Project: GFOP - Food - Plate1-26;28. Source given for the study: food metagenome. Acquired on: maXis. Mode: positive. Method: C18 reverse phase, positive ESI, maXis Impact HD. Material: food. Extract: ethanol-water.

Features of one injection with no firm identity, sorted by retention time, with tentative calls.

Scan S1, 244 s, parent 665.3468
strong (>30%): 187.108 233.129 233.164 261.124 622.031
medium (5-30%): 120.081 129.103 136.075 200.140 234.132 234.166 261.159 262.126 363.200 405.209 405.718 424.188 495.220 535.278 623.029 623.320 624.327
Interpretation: By mass alone: 129.103 C6H13N2O+, 120.081 C8H10N+. Possible markers: 120.081 (phenylalanine immonium).

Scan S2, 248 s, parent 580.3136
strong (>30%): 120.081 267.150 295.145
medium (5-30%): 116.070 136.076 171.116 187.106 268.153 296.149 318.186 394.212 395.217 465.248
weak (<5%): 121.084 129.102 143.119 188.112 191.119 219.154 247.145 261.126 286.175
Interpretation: [M+H]+ of C31H41N5O6; probably CC(NC(=O)C(NC(=O)C(Cc1ccccc1)NC(=O)C(N)Cc1ccccc1)C(C)C)C(=O)N1CCCC1C(=O)O or a near isomer. Likely class: Polypeptides. Confidence 0.73.
Ranked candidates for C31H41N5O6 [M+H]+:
- CC(NC(=O)C(NC(=O)C(Cc1ccccc1)NC(=O)C(N)Cc1ccccc1)C(C)C)C(=O)N1CCCC1C(=O)O 0.73
- not listed 0.27
Assigned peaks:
- 394.212 C23H28N3O3+ loss of C8H14N2O3
- 318.186 C22H24NO+
- 295.145 C18H19N2O2+
- 267.150 C17H19N2O+
- 247.145 C14H19N2O2+
- 143.119 C7H15N2O+
- 136.076 C8H10NO+
- 120.081 C8H10N+
- 116.070 C5H10NO2+

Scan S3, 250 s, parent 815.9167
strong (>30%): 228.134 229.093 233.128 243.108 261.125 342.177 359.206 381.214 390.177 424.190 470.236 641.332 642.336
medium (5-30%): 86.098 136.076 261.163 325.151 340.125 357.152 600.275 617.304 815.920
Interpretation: By mass alone: 136.076 C8H10NO+. Possible markers: 136.076 (tyrosine immonium).
